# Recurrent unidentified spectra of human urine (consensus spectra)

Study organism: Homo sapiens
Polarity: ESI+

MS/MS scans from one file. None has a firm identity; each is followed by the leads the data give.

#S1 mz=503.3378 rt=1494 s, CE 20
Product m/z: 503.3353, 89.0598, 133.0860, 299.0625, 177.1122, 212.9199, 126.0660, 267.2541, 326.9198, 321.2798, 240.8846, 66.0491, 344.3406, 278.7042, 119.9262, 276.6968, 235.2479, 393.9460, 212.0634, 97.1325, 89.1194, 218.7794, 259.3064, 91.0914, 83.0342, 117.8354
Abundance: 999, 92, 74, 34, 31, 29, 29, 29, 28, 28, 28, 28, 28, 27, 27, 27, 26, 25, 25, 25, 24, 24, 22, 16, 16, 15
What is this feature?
Small ions: 133.0860 C6H13O3+, 126.0660 C5H8N3O+, 89.0598 C4H9O2+. Possible markers: 133.0860 (polyethylene glycol unit), 89.0598 (polyethylene glycol unit).

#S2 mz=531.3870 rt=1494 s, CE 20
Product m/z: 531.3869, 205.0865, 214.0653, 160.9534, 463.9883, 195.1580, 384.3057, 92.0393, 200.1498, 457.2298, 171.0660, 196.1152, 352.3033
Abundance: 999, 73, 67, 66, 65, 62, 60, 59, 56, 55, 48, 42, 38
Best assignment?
Ion formula C27H56NaO8+; adduct and structure open. Another ion of the same compound would help confirm this.

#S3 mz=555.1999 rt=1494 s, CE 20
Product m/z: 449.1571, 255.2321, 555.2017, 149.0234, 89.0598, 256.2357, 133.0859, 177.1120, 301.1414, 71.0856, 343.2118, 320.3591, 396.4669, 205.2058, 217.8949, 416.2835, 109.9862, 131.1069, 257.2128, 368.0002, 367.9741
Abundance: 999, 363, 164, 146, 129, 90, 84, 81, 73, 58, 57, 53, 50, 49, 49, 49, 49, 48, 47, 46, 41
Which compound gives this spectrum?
Small ions: 133.0859 C6H13O3+, 89.0598 C4H9O2+, 71.0856 C5H11+. Ranked ion formulas (unconfirmed): C26H36O11P+ (score 0.25, explains 63%); C31H32NaO8+ (score 0.14, explains 59%).

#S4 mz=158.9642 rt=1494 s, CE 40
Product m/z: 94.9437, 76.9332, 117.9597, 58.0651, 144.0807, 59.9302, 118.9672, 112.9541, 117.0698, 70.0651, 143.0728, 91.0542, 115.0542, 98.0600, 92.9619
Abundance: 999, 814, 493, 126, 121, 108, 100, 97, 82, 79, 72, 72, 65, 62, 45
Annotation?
Reads as inorganic or metal-containing ion.

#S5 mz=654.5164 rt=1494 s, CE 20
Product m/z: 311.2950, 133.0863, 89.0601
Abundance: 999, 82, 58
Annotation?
Likely CCCCCCCCCCCCCCCCCC(=O)OCCOCCOCCOCCOCCOCCOCCOCCO or a close isomer (C34H68O10, [M+NH4]+). Class: Fatty Acyls.
Peak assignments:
m/z 311.2950 C20H39O2+
Candidates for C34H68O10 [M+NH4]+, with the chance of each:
CCCCCCCCCCCCCCCCCC(=O)OCCOCCOCCOCCOCCOCCOCCOCCO 72%
not listed 28%

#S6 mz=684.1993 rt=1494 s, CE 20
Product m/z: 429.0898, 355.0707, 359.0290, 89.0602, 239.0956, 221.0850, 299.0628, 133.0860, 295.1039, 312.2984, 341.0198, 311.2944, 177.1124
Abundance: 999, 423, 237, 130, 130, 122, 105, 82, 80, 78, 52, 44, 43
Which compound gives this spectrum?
Reads as siloxane background ion.

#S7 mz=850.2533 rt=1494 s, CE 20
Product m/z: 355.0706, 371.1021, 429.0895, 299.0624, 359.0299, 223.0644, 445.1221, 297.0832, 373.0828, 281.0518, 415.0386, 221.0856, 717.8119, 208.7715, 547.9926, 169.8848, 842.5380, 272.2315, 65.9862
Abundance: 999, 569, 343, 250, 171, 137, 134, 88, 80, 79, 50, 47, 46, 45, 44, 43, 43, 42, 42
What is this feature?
Reads as siloxane background ion.

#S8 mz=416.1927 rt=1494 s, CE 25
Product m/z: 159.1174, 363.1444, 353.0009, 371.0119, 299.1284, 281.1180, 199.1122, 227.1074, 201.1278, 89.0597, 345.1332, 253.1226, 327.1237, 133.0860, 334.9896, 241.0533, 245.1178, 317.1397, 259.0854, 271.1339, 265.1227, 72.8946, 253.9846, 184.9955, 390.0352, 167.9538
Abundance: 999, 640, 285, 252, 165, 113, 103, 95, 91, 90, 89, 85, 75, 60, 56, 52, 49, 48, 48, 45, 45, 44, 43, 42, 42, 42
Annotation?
Small ions: 159.1174 C12H15+, 133.0860 C6H13O3+, 89.0597 C4H9O2+. Ranked ion formulas (unconfirmed): C19H30NO9+ (score 0.25, explains 73%).

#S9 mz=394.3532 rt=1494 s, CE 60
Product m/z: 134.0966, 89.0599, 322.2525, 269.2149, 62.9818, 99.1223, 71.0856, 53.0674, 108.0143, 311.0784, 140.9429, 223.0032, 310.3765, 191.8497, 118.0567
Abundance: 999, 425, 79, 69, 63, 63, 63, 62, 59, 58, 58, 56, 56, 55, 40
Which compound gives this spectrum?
Best ion formula, uncertain: C21H48NO5+. This scan alone may not settle the call.
Peak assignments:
m/z 71.0856 C5H11+

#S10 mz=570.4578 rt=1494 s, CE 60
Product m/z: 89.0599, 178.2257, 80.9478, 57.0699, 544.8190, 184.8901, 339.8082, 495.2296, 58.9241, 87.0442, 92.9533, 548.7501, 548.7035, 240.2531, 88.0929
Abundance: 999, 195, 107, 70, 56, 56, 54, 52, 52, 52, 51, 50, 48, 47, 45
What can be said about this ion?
C29H64NO9+; most likely C29H60O9 as [M+NH4]+. No structure assigned. Class: Organooxygen compounds. This scan alone may not settle the call.
Peak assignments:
m/z 89.0599 C4H9O2+
m/z 87.0442 C4H7O2+
m/z 57.0699 C4H9+
Candidates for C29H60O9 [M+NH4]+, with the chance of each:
CCCCCCCCCCCCCOCCOCCOCCOCCOCCOCCOCCOCCO 19%
CCCCCCCCCCCCOCC(C)OCCOCCOCCOCCOCCOCCOCCO 3%
CC(C)CCCCCCCCCCOCCOCCOCCOCCOCCOCCOCCOCCO 3%
not listed 75%

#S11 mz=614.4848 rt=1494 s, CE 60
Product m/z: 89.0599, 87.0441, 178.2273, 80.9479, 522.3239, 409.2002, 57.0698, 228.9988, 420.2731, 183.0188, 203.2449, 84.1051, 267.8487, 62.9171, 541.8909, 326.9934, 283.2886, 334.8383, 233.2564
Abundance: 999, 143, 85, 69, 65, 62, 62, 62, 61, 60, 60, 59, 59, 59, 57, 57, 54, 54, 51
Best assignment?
C31H68NO10+; most likely C31H64O10 as [M+NH4]+. No structure assigned.
Peak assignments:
m/z 89.0599 C4H9O2+
m/z 87.0441 C4H7O2+
m/z 57.0698 C4H9+
Candidates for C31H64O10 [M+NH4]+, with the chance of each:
CCCCCCCCCCCCCOCCOCCOCCOCCOCCOCCOCCOCCOCCO 30%
not listed 70%

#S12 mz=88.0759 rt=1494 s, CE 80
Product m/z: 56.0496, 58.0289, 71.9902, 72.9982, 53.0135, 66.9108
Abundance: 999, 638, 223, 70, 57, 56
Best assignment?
C4H10NO+; most likely C4H9NO as [M+H]+. No structure assigned.
Peak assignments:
m/z 58.0289 C2H4NO+ (C2H6 lost)
m/z 56.0496 C3H6N+ (CH4O lost)
Candidates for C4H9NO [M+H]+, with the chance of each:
Dimethylacetamide, CC(=O)N(C)C 44%
N-methylpropanamide, CCC(=O)NC 4%
not listed 52%

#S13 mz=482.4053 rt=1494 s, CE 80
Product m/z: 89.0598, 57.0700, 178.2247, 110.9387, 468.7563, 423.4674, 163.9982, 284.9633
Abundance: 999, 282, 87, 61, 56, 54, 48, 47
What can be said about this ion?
C25H56NO7+; most likely C25H52O7 as [M+NH4]+. No structure assigned. Class: Organooxygen compounds. This scan alone may not settle the call.
Peak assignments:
m/z 57.0700 C4H9+
Candidates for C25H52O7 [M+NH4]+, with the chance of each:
CCCCCCCCCCCCCOCCOCCOCCOCCOCCOCCO 20%
CCCCCCCCCCCC(C)OCCOCCOCCOCCOCCOCCO (in silico) 9%
not listed 71%

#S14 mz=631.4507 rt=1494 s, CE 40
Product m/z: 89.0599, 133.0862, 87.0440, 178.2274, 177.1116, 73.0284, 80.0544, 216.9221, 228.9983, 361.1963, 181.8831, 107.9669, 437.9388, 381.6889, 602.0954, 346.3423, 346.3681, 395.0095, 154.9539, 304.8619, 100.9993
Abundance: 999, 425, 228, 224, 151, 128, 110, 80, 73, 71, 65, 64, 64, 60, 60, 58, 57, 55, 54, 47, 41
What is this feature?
Small ions: 133.0862 C6H13O3+, 89.0599 C4H9O2+, 87.0440 C4H7O2+, 73.0284 C3H5O2+. Possible markers: 133.0862 (polyethylene glycol unit), 89.0599 (polyethylene glycol unit).

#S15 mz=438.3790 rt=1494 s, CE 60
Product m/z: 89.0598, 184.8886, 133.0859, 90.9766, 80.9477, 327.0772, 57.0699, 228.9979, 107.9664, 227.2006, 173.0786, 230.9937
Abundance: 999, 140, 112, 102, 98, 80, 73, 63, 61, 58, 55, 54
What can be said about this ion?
C23H52NO6+; most likely C23H48O6 as [M+NH4]+. No structure assigned. Class: Organooxygen compounds. This scan alone may not settle the call.
Peak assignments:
m/z 227.2006 C14H27O2+
m/z 57.0699 C4H9+
Candidates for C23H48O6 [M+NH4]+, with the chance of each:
2-[2-[2-[2-(2-tridecoxyethoxy)ethoxy]ethoxy]ethoxy]ethanol, CCCCCCCCCCCCCOCCOCCOCCOCCOCCO 34%
CCCCCCCCCCC(C)COCCOCCOCCOCCOCCO (in silico) 3%
not listed 63%

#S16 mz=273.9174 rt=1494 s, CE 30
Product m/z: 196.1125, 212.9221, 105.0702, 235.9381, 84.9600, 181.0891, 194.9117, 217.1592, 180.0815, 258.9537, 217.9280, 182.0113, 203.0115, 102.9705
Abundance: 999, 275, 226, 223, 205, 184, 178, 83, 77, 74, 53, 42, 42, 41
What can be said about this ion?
Reads as inorganic or metal-containing ion.
